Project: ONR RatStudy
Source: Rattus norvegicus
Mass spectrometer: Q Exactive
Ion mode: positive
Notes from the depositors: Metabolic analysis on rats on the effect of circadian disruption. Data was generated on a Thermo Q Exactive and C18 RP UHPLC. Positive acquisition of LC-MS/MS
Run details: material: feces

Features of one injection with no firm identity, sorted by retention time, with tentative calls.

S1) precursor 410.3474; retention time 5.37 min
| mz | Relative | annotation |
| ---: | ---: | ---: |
| 57.070 | 0.230 | C4H9+ |
| 71.086 | 0.209 | C5H11+ |
| 73.065 | 0.039 |  |
| 83.086 | 0.022 |  |
| 85.101 | 0.208 | C6H13+ |
| 89.060 | 1.000 |  |
| 90.063 | 0.036 |  |
| 97.101 | 0.031 |  |
| 99.117 | 0.035 |  |
| 133.086 | 0.524 |  |
| 134.089 | 0.031 |  |
| 149.096 | 0.080 | C10H13O+ |
| 151.097 | 0.043 | C6H15O4+ |
| 177.112 | 0.095 |  |
| 195.123 | 0.031 |  |
| 239.149 | 0.241 | C10H23O6+ |
| 240.153 | 0.028 |  |
| 243.232 | 0.034 |  |
| 393.321 | 0.235 | C21H45O6+ |
| 394.324 | 0.053 |  |
Call: [M+NH4]+ of C21H44O6; a weak lead is 2-[2-[2-[2-(2-undecoxyethoxy)ethoxy]ethoxy]ethoxy]ethanol, CCCCCCCCCCCOCCOCCOCCOCCOCCO or something close to it. Likely class: Organooxygen compounds.
Ranked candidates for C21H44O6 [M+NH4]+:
- 2-[2-[2-[2-(2-undecoxyethoxy)ethoxy]ethoxy]ethoxy]ethanol, CCCCCCCCCCCOCCOCCOCCOCCOCCO (57%)
- CC(C)CCCCCCCCOCCOCCOCCOCCOCCO (6%)
- CCCCCCCC(C)CCOCCOCCOCCOCCOCCO (5%)
- CCC(C)CCCCCCCOCCOCCOCCOCCOCCO (5%)
- none of these (27%)

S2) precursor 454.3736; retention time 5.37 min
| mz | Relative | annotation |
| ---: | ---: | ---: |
| 57.070 | 0.227 | C4H9+ |
| 59.050 | 0.039 |  |
| 70.065 | 0.029 |  |
| 71.086 | 0.219 | C5H11+ |
| 73.065 | 0.047 | C4H9O+ |
| 85.101 | 0.188 | C6H13+ |
| 89.060 | 1.000 | C4H9O2+ |
| 90.063 | 0.044 |  |
| 97.101 | 0.034 |  |
| 99.117 | 0.034 |  |
| 117.091 | 0.031 |  |
| 133.086 | 0.487 | C6H13O3+ |
| 134.089 | 0.033 |  |
| 155.180 | 0.030 |  |
| 177.112 | 0.156 | C8H17O4+ |
| 195.123 | 0.027 |  |
| 239.149 | 0.027 |  |
| 243.232 | 0.057 | C15H31O2+ |
| 283.175 | 0.158 | C12H27O7+ |
| 437.348 | 0.151 | C23H49O7+ |
| 438.351 | 0.043 |  |
| 447.347 | 0.043 |  |
Call: [M+NH4]+ of C23H48O7; a weak lead is CCCCCCCCCCCOCCOCCOCCOCCOCCOCCO or something close to it. Likely class: Organooxygen compounds.
Ranked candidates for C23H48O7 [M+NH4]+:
- CCCCCCCCCCCOCCOCCOCCOCCOCCOCCO (66%)
- none of these (34%)

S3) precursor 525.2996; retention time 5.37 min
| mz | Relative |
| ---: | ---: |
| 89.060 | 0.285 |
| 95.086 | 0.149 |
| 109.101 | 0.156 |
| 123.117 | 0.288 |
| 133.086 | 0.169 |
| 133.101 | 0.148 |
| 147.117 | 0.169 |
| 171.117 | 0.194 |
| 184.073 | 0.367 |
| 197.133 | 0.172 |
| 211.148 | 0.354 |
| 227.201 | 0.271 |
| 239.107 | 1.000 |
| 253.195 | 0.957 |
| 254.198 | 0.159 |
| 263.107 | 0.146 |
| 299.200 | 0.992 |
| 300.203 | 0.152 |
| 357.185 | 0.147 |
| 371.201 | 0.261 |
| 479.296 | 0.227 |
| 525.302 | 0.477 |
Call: Neutral losses: CH2O2 to 479.296. Ranked ion formulas (unconfirmed): C27H45N2O6S+ (100% of fragment height); C23H45N2O11+ (100% of fragment height). Top candidate: [M+H]+ of C27H44N2O6S. Under C27H45N2O6S+: assigned ions: 479.296 C26H43N2O4S+, 371.201 C18H31N2O4S+, 357.185 C17H29N2O4S+, 299.200 C20H27O2+, 253.195 C19H25+, 227.201 C14H27O2+, 211.148 C16H19+, 197.133 C15H17+, 171.117 C13H15+, 147.117 C11H15+, 133.101 C10H13+, 123.117 C9H15+, 109.101 C8H13+, 95.086 C7H11+.

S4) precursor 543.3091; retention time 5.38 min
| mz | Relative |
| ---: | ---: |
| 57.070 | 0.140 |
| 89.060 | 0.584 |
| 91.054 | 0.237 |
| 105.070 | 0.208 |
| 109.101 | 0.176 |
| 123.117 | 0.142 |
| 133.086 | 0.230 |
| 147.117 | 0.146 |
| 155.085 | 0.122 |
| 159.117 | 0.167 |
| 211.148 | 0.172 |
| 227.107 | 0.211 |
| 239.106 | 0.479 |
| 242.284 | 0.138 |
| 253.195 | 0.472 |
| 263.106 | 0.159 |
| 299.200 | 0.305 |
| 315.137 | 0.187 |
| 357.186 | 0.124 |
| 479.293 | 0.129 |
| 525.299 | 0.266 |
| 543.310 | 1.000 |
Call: Neutral losses: H2O to 525.299, CH2O2 + H2O to 479.293. Fragments with one fitting formula: 159.117 C12H15+, 155.085 C12H11+, 147.117 C11H15+, 123.117 C9H15+, 109.101 C8H13+, 105.070 C8H9+, 91.054 C7H7+, 89.060 C4H9O2+, 57.070 C4H9+. Commonly read as 91.054 (benzyl or tropylium), 89.060 (polyethylene glycol unit), though other structures fit. Ranked ion formulas (unconfirmed): C27H47N2O7S+ (100% of fragment height).

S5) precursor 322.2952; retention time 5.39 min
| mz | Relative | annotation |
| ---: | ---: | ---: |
| 57.070 | 0.250 | C4H9+ |
| 67.055 | 0.024 |  |
| 69.070 | 0.044 | C5H9+ |
| 71.086 | 0.203 | C5H11+ |
| 81.070 | 0.026 |  |
| 83.086 | 0.024 |  |
| 85.101 | 0.179 | C6H13+ |
| 89.060 | 1.000 |  |
| 90.063 | 0.041 |  |
| 95.085 | 0.034 |  |
| 97.101 | 0.026 |  |
| 99.117 | 0.024 |  |
| 107.070 | 0.057 | C4H11O3+ |
| 109.101 | 0.028 |  |
| 119.086 | 0.025 |  |
| 133.086 | 0.253 |  |
| 133.101 | 0.040 |  |
| 151.096 | 0.817 | C6H15O4+ |
| 152.100 | 0.055 |  |
| 161.096 | 0.030 |  |
| 305.269 | 0.166 | C17H37O4+ |
| 306.271 | 0.031 |  |
Call: [M+NH4]+ of C17H36O4; probably 2-[2-(2-undecoxyethoxy)ethoxy]ethanol, CCCCCCCCCCCOCCOCCOCCO or a near isomer. Likely class: Organooxygen compounds.
Ranked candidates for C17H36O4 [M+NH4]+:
- 2-[2-(2-undecoxyethoxy)ethoxy]ethanol, CCCCCCCCCCCOCCOCCOCCO (71%)
- none of these (29%)

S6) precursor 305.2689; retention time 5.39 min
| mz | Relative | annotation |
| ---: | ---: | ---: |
| 57.070 | 0.336 | C4H9+ |
| 58.066 | 0.115 |  |
| 69.070 | 0.033 |  |
| 71.086 | 0.251 | C5H11+ |
| 81.070 | 0.022 |  |
| 83.086 | 0.021 |  |
| 85.101 | 0.193 | C6H13+ |
| 89.060 | 1.000 |  |
| 90.063 | 0.034 |  |
| 91.054 | 0.293 | C7H7+ |
| 93.070 | 0.036 |  |
| 95.085 | 0.059 | C7H11+ |
| 97.101 | 0.021 |  |
| 107.071 | 0.065 | C4H11O3+ |
| 113.060 | 0.045 | C6H9O2+ |
| 121.101 | 0.041 | C9H13+ |
| 123.117 | 0.038 |  |
| 133.086 | 0.143 |  |
| 151.096 | 0.365 | C6H15O4+ |
| 180.102 | 0.151 |  |
| 212.237 | 0.148 |  |
| 213.240 | 0.021 |  |
Call: [M+H]+ of C17H36O4; a weak lead is 2-[2-(2-undecoxyethoxy)ethoxy]ethanol, CCCCCCCCCCCOCCOCCOCCO or something close to it. Likely class: Organooxygen compounds.
Ranked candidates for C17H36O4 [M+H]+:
- 2-[2-(2-undecoxyethoxy)ethoxy]ethanol, CCCCCCCCCCCOCCOCCOCCO (60%)
- none of these (40%)

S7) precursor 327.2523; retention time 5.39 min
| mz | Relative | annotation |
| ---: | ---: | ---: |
| 57.070 | 0.117 | C4H9+ |
| 69.070 | 0.112 | C5H9+ |
| 71.086 | 0.110 | C5H11+ |
| 73.029 | 0.056 | C3H5O2+ |
| 81.070 | 0.116 | C6H9+ |
| 83.086 | 0.092 | C6H11+ |
| 85.101 | 0.058 | C6H13+ |
| 89.060 | 0.086 |  |
| 95.016 | 0.235 |  |
| 95.086 | 0.113 | C7H11+ |
| 97.101 | 0.059 | C7H13+ |
| 98.984 | 0.138 |  |
| 109.101 | 0.086 | C8H13+ |
| 121.101 | 0.068 | C9H13+ |
| 133.086 | 0.051 |  |
| 174.992 | 0.051 |  |
| 185.096 | 0.076 |  |
| 245.154 | 0.060 |  |
| 257.155 | 0.061 |  |
| 281.226 | 0.052 |  |
| 310.311 | 0.149 |  |
| 327.251 | 1.000 | precursor |
Call: Ion formula probably C17H36NaO4+. Likely class: Organooxygen compounds. This ion alone may not settle the call.

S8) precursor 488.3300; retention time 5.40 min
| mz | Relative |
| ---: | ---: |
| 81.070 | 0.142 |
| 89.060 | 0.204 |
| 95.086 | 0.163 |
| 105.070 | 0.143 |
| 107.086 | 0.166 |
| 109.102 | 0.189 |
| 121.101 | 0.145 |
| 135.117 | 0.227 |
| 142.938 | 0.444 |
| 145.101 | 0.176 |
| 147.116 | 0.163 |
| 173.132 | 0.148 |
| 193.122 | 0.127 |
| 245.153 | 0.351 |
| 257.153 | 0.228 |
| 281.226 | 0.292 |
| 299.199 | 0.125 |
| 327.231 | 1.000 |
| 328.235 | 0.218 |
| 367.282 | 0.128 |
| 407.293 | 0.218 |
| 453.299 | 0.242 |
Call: Fragments with one fitting formula: 173.132 C13H17+, 147.116 C11H15+, 145.101 C11H13+, 135.117 C10H15+, 121.101 C9H13+, 109.102 C8H13+, 107.086 C8H11+, 105.070 C8H9+, 95.086 C7H11+, 89.060 C4H9O2+, 81.070 C6H9+. Commonly read as 89.060 (polyethylene glycol unit), though other structures fit.

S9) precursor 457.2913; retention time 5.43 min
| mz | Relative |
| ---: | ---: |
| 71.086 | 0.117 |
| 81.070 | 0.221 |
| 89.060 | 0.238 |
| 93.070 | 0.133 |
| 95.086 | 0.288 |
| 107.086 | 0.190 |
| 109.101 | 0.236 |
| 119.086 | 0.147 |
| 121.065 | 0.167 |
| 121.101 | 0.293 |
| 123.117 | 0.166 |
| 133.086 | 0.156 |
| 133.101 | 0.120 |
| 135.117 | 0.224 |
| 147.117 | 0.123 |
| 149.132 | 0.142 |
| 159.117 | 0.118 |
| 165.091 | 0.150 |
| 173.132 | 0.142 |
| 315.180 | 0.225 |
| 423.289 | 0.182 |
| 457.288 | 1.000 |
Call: Fragments with one fitting formula: 173.132 C13H17+, 159.117 C12H15+, 149.132 C11H17+, 147.117 C11H15+, 135.117 C10H15+, 133.101 C10H13+, 123.117 C9H15+, 121.101 C9H13+, 119.086 C9H11+, 109.101 C8H13+, 107.086 C8H11+, 95.086 C7H11+, 93.070 C7H9+, 89.060 C4H9O2+, 81.070 C6H9+, 71.086 C5H11+. Commonly read as 89.060 (polyethylene glycol unit), though other structures fit. Ranked ion formulas (unconfirmed): C23H41N2O7+ (95% of fragment height).

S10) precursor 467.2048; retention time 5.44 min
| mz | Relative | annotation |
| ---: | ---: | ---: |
| 57.070 | 0.085 | C4H9+ |
| 70.065 | 0.077 |  |
| 71.086 | 0.095 | C5H11+ |
| 81.070 | 0.041 | C6H9+ |
| 85.101 | 0.057 | C6H13+ |
| 87.044 | 0.056 | C4H7O2+ |
| 89.060 | 1.000 |  |
| 95.086 | 0.042 | C7H11+ |
| 107.085 | 0.042 | C8H11+ |
| 109.101 | 0.059 | C8H13+ |
| 121.101 | 0.046 | C9H13+ |
| 133.086 | 0.617 |  |
| 135.117 | 0.042 | C10H15+ |
| 149.096 | 0.039 |  |
| 173.132 | 0.039 |  |
| 177.112 | 0.156 |  |
| 198.965 | 0.049 |  |
| 239.106 | 0.048 | C16H15O2+ |
| 283.175 | 0.464 |  |
| 413.345 | 0.075 |  |
| 447.347 | 0.039 |  |
| 467.208 | 0.109 | precursor |
Call: Ion formula probably C25H32NaO7+. This ion alone may not settle the call.

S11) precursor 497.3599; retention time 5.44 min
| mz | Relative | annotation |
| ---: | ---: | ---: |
| 57.070 | 0.024 |  |
| 71.086 | 0.027 | C5H11+ |
| 87.044 | 0.035 | C4H7O2+ |
| 89.060 | 0.090 |  |
| 109.101 | 0.013 |  |
| 133.086 | 0.057 |  |
| 173.133 | 0.025 | C13H17+ |
| 191.104 | 0.028 | C10H16NaO2+ |
| 207.099 | 0.093 | C10H16NaO3+ |
| 313.251 | 0.022 |  |
| 327.229 | 0.061 | C20H32NaO2+ |
| 345.240 | 0.073 | C20H34NaO3+ |
| 379.134 | 0.043 |  |
| 409.126 | 0.025 |  |
| 455.317 | 0.028 |  |
| 461.339 | 0.131 |  |
| 462.342 | 0.061 |  |
| 479.350 | 0.607 | C30H48NaO3+ |
| 480.352 | 0.182 |  |
| 497.361 | 1.000 | precursor |
Call: Ion formula probably C30H50NaO4+.
Ranked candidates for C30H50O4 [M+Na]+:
- CC(C)=CCCC(C)=CCCC(C)=CCCC=C(C)CCC=C(C)CCC=C(CO)C(O)(O)O (9%)
- CC(C)=CCCC(C)=CC(O)CC(C)=CCCC1(C)C(CCCO)C(=C(C)C=O)CCC1(C)O (8%)
- CC(C)=CCCC(C)=CC(OC1(O)CC2CCC1(C)C2(C)C)OC1(O)CC2CCC1(C)C2(C)C (3%)
- none of these (80%)

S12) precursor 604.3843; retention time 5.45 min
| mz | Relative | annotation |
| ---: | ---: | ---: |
| 73.029 | 0.023 |  |
| 87.044 | 0.426 | C4H7O2+ |
| 89.060 | 0.035 |  |
| 121.065 | 0.180 | C8H9O+ |
| 133.086 | 0.021 |  |
| 163.075 | 0.153 | C10H11O2+ |
| 177.127 | 1.000 | C12H17O+ (*Cc1cc(C)c(O)c(C(C)(C)C)c1) |
| 178.131 | 0.110 |  |
| 207.102 | 0.592 | C12H15O3+ |
| 208.105 | 0.077 |  |
| 217.122 | 0.043 | C14H17O2+ |
| 218.126 | 0.035 |  |
| 219.139 | 0.057 | C14H19O2+ (*C(=O)CCc1cc(C)c(O)c(C(C)(C)C)c1) |
| 263.164 | 0.615 | C16H23O3+ (*CCOC(=O)CCc1cc(C)c(O)c(C(C)(C)C)c1) |
| 264.167 | 0.099 |  |
Call: Likely Cc1cc(CCC(=O)OCCOCCOCCOC(=O)CCc2cc(C)c(O)c(C(C)(C)C)c2)cc(C(C)(C)C)c1O (C34H50O8, [M+NH4]+). Likely class: Benzene and substituted derivatives.
Ranked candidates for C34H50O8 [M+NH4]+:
- Cc1cc(CCC(=O)OCCOCCOCCOC(=O)CCc2cc(C)c(O)c(C(C)(C)C)c2)cc(C(C)(C)C)c1O (85%)
- none of these (15%)

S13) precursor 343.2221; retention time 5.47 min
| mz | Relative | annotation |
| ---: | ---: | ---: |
| 81.070 | 0.031 | C6H9+ |
| 83.086 | 0.037 | C6H11+ |
| 86.060 | 0.042 |  |
| 88.076 | 0.084 |  |
| 89.060 | 0.109 |  |
| 92.071 | 0.041 |  |
| 95.086 | 0.052 | C7H11+ |
| 105.033 | 0.048 | C7H5O+ |
| 106.086 | 0.159 |  |
| 109.101 | 0.068 | C8H13+ |
| 131.086 | 0.030 | C10H11+ |
| 133.086 | 0.078 |  |
| 133.101 | 0.075 | C10H13+ |
| 147.117 | 0.037 | C11H15+ |
| 159.117 | 0.051 | C12H15+ |
| 163.075 | 0.087 | C10H11O2+ |
| 173.132 | 0.166 | C13H17+ |
| 255.211 | 0.074 | C19H27+ |
| 301.216 | 0.028 |  |
| 326.305 | 0.055 |  |
| 327.201 | 0.036 |  |
| 343.222 | 1.000 | precursor |
Call: Ion formula probably C20H32NaO3+. This ion alone may not settle the call.

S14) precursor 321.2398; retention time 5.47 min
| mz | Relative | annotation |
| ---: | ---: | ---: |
| 57.070 | 0.098 | C4H9+ |
| 69.070 | 0.035 |  |
| 71.013 | 0.111 | C3H3O2+ |
| 71.086 | 0.021 |  |
| 81.070 | 0.029 |  |
| 89.023 | 1.000 | C3H5O3+ |
| 89.060 | 0.044 |  |
| 90.027 | 0.044 |  |
| 93.070 | 0.022 |  |
| 95.086 | 0.022 |  |
| 109.101 | 0.028 |  |
| 121.101 | 0.023 |  |
| 123.117 | 0.024 |  |
| 145.086 | 0.496 | C7H13O3+ |
| 146.089 | 0.051 |  |
| 151.096 | 0.031 |  |
| 185.153 | 0.033 |  |
| 321.240 | 0.873 | precursor |
Call: Ion formula probably C20H33O3+. A better scan would help confirm this.

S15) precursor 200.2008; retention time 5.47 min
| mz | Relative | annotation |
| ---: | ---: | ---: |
| 55.055 | 0.141 | C4H7+ |
| 57.070 | 0.108 | C4H9+ |
| 69.070 | 0.364 | C5H9+ |
| 70.065 | 0.167 | C4H8N+ |
| 71.013 | 0.047 |  |
| 74.097 | 0.130 | C4H12N+ |
| 81.070 | 0.062 | C6H9+ |
| 83.086 | 0.153 | C6H11+ |
| 84.081 | 0.186 | C5H10N+ |
| 89.023 | 0.101 |  |
| 90.977 | 0.051 |  |
| 95.086 | 0.126 | C7H11+ |
| 97.101 | 0.128 | C7H13+ |
| 100.076 | 0.044 | C5H10NO+ |
| 105.070 | 0.096 |  |
| 109.101 | 0.243 | C8H13+ |
| 111.117 | 0.149 | C8H15+ |
| 119.086 | 0.175 |  |
| 145.101 | 0.117 |  |
| 159.117 | 0.048 |  |
| 182.189 | 0.048 | C12H24N+ |
| 200.201 | 1.000 | precursor |
Call: C12H26NO+; most likely C12H25NO as [M+H]+. No structure assigned. A better scan would help confirm this.

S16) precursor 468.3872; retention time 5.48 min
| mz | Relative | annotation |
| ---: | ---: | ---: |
| 57.070 | 0.199 | C4H9+ |
| 70.065 | 1.000 |  |
| 71.069 | 0.036 |  |
| 71.086 | 0.193 | C5H11+ |
| 73.065 | 0.035 |  |
| 85.101 | 0.154 | C6H13+ |
| 89.060 | 0.850 |  |
| 90.063 | 0.030 |  |
| 97.101 | 0.032 |  |
| 98.984 | 0.031 |  |
| 133.086 | 0.419 |  |
| 134.089 | 0.027 |  |
| 155.010 | 0.097 |  |
| 177.112 | 0.119 |  |
| 257.248 | 0.045 | C16H33O2+ |
| 283.175 | 0.158 | C12H27O7+ |
| 308.294 | 0.124 |  |
| 336.290 | 0.153 | C21H38NO2+ |
| 337.293 | 0.035 |  |
| 447.347 | 0.039 |  |
| 451.364 | 0.117 | C24H51O7+ |
| 452.367 | 0.029 |  |
Call: Ion formula probably C24H54NO7+. A better scan would help confirm this.

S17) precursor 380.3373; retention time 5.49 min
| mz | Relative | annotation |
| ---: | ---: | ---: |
| 57.070 | 0.247 | C4H9+ |
| 69.070 | 0.022 |  |
| 71.086 | 0.231 | C5H11+ |
| 73.065 | 0.030 |  |
| 85.101 | 0.152 | C6H13+ |
| 89.060 | 1.000 |  |
| 90.063 | 0.044 |  |
| 97.101 | 0.024 |  |
| 99.117 | 0.020 |  |
| 107.070 | 0.079 | C4H11O3+ |
| 129.048 | 0.029 |  |
| 133.086 | 0.412 |  |
| 134.089 | 0.029 |  |
| 145.043 | 0.036 |  |
| 151.097 | 0.068 | C6H15O4+ |
| 177.112 | 0.094 |  |
| 195.123 | 0.495 | C8H19O5+ |
| 196.126 | 0.039 |  |
| 339.194 | 0.027 |  |
| 363.311 | 0.254 | C20H43O5+ |
| 364.314 | 0.067 |  |
Call: [M+NH4]+ of C20H42O5; probably 3,6,9,12-Tetraoxatetracosan-1-ol, CCCCCCCCCCCCOCCOCCOCCOCCO or a near isomer. Likely class: Organooxygen compounds.
Ranked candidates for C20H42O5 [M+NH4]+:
- 3,6,9,12-Tetraoxatetracosan-1-ol, CCCCCCCCCCCCOCCOCCOCCOCCO (75%)
- 2-[2-[2-[2-(9-methylundecoxy)ethoxy]ethoxy]ethoxy]ethanol, CCC(C)CCCCCCCCOCCOCCOCCOCCO (3%)
- 2-[2-[2-[2-(10-methylundecoxy)ethoxy]ethoxy]ethoxy]ethanol, CC(C)CCCCCCCCCOCCOCCOCCOCCO (3%)
- none of these (19%)

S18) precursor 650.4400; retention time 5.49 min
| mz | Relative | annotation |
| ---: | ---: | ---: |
| 89.060 | 0.154 |  |
| 109.101 | 0.308 | C8H13+ |
| 123.116 | 0.178 | C9H15+ |
| 131.085 | 0.182 | C10H11+ |
| 133.101 | 0.316 | C10H13+ |
| 147.117 | 0.185 | C11H15+ |
| 171.117 | 0.196 | C13H15+ |
| 173.132 | 0.421 | C13H17+ |
| 251.180 | 0.138 | C19H23+ |
| 253.195 | 0.318 | C19H25+ |
| 255.210 | 0.251 | C19H27+ |
| 269.189 | 0.162 | C19H25O+ |
| 271.205 | 0.296 | C19H27O+ |
| 297.184 | 0.277 | C20H25O2+ |
| 299.200 | 0.683 | C20H27O2+ |
| 301.215 | 1.000 | C20H29O2+ |
| 302.218 | 0.174 |  |
| 315.195 | 0.387 | C20H27O3+ |
| 317.210 | 0.487 | C20H29O3+ |
| 333.204 | 0.230 | C20H29O4+ |
| 335.220 | 0.159 | C20H31O4+ |
| 347.196 | 0.409 |  |
Call: Ion formula probably C40H60NO6+.

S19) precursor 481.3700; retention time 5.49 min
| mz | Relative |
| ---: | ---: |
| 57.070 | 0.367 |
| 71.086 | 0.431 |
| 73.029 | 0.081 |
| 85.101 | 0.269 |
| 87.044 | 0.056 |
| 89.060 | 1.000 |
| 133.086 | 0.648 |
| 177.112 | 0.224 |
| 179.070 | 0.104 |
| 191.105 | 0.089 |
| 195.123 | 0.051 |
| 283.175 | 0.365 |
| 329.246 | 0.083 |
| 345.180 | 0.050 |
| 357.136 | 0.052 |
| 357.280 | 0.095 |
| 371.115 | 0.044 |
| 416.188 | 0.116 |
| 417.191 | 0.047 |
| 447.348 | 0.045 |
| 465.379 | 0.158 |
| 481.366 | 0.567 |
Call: Fragments with one fitting formula: 89.060 C4H9O2+, 87.044 C4H7O2+, 85.101 C6H13+, 73.029 C3H5O2+, 71.086 C5H11+, 57.070 C4H9+. Commonly read as 89.060 (polyethylene glycol unit), though other structures fit. Ranked ion formulas (unconfirmed): C25H53O8+ (74% of fragment height).

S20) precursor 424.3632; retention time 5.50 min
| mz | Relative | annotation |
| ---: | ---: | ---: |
| 57.070 | 0.234 | C4H9+ |
| 69.070 | 0.077 | C5H9+ |
| 71.086 | 0.237 | C5H11+ |
| 81.070 | 0.118 | C6H9+ |
| 85.101 | 0.165 | C6H13+ |
| 89.060 | 1.000 |  |
| 90.063 | 0.045 |  |
| 93.070 | 0.061 | C7H9+ |
| 95.086 | 0.114 | C7H11+ |
| 107.085 | 0.070 | C8H11+ |
| 109.101 | 0.110 | C8H13+ |
| 119.086 | 0.053 | C9H11+ |
| 121.101 | 0.072 | C9H13+ |
| 123.117 | 0.060 | C9H15+ |
| 133.086 | 0.522 |  |
| 135.117 | 0.052 | C10H15+ |
| 147.117 | 0.053 | C11H15+ |
| 149.133 | 0.056 | C11H17+ |
| 177.112 | 0.103 |  |
| 239.149 | 0.261 | C10H23O6+ |
| 407.337 | 0.171 | C22H47O6+ |
| 408.340 | 0.051 |  |
Call: [M+NH4]+ of C22H46O6; a weak lead is Laureth-5, CCCCCCCCCCCCOCCOCCOCCOCCOCCO or something close to it. Likely class: Organooxygen compounds.
Ranked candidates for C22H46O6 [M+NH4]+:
- Laureth-5, CCCCCCCCCCCCOCCOCCOCCOCCOCCO (66%)
- CCCCCC(C)CCCCCOCCOCCOCCOCCOCCO (7%)
- CCCCCCCCC(C)CCOCCOCCOCCOCCOCCO (6%)
- CCCCCCC(C)CCCCOCCOCCOCCOCCOCCO (3%)
- none of these (18%)

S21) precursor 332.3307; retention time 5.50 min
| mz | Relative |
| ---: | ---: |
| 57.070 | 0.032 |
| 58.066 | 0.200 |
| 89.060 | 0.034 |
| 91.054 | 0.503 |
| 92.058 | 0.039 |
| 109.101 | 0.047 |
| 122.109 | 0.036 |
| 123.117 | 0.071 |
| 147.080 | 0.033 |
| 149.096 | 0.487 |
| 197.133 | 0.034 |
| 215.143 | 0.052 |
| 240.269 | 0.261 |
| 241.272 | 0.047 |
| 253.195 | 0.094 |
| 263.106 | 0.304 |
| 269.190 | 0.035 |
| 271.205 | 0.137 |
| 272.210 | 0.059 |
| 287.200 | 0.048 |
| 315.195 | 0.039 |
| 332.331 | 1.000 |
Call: Composition C23H42N+; not identified further. A better scan would help confirm this.

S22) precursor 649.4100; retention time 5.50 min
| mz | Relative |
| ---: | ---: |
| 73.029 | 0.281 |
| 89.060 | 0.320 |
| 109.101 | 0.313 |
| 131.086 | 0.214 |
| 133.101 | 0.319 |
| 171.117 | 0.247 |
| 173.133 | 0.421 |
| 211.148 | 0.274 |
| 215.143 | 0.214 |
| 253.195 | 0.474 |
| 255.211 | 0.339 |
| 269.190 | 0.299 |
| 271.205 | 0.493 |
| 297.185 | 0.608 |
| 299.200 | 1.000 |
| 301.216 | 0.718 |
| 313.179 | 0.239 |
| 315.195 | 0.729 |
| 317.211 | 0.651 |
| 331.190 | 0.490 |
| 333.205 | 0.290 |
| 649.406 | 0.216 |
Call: Fragments with one fitting formula: 173.133 C13H17+, 171.117 C13H15+, 133.101 C10H13+, 131.086 C10H11+, 109.101 C8H13+, 89.060 C4H9O2+, 73.029 C3H5O2+. Commonly read as 89.060 (polyethylene glycol unit), though other structures fit.
